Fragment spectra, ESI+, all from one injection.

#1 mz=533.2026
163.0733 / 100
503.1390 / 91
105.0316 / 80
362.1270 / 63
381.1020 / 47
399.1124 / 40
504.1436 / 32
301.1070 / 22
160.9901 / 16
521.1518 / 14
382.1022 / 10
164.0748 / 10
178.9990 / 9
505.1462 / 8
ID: Tentative composition C26H26FN8O4+. The call may need more than this one scan. (p = 0.75). Eluted at 410 s.
Structure candidates for C26H25FN8O4 [M+H]+, most likely first: C#CCN(Cc1cc2c(=O)[nH]c(C)nc2cc1C)c1ccc(C(=O)NC(CCc2nn[nH]n2)C(=O)O)c(F)c1 (50%); other (50%)

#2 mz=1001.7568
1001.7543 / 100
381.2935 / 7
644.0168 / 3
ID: Tentative composition C56H105O14+. This ion alone may not settle the call. Eluted at 517 s.

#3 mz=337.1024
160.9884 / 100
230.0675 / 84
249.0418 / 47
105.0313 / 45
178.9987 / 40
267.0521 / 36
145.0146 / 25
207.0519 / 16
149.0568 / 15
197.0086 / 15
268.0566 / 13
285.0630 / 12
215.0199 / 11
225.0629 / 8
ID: No confident match or formula. Eluted at 222 s.

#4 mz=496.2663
311.2568 / 100 "C19H35O3+"
312.2567 / 23 "C18H34NO3+"
135.1143 / 11
493.1782 / 10
83.0840 / 9 "C6H11+"
79.0525 / 8 "C6H7+"
324.2516 / 7 "C19H34NO3+"
121.1001 / 7 "C9H13+"
163.1465 / 7 "C12H19+"
111.0775 / 6
219.2088 / 6 "C16H27+"
238.2231 / 5
313.2658 / 5
109.0966 / 5
ID: A weak lead: LPS 16:1, C22H42NO9P, [M+H]+. (p = 0.51). Eluted at 351 s.

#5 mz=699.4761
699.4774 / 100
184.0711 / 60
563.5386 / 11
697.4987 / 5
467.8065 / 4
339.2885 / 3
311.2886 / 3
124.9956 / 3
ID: Tentative composition C38H69NO8P+. What was isolated is the M+1 isotope of that ion. (p = 0.56). Eluted at 540 s.

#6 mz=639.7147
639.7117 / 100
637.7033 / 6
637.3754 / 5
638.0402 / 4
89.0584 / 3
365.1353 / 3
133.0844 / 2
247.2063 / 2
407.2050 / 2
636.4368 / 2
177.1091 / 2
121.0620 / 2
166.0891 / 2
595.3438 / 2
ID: Small ions: 89.0584 C4H9O2+. Possible markers: 89.0584 (polyethylene glycol unit). Eluted at 411 s.

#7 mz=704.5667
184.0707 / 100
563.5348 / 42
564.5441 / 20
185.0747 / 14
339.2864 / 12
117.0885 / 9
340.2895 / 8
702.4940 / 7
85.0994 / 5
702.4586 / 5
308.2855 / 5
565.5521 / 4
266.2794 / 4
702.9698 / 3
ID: Tentative composition C39H79NO7P+. Eluted at 556 s.

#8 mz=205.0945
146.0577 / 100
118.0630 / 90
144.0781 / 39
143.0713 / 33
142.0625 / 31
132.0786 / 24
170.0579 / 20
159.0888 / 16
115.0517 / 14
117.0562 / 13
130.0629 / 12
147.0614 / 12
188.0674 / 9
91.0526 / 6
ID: Precursor loses H2O + NH3 to 170.0579, CH2O2 to 159.0888, C2H5NO2 to 130.0629. Eluted at 57 s.

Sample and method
Source: Homo sapiens
Instrument: maXis
Clinical group: pregnant
Material: vaginal swab
Method: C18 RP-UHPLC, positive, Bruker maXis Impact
Treatment: before probiotic supplement
Study: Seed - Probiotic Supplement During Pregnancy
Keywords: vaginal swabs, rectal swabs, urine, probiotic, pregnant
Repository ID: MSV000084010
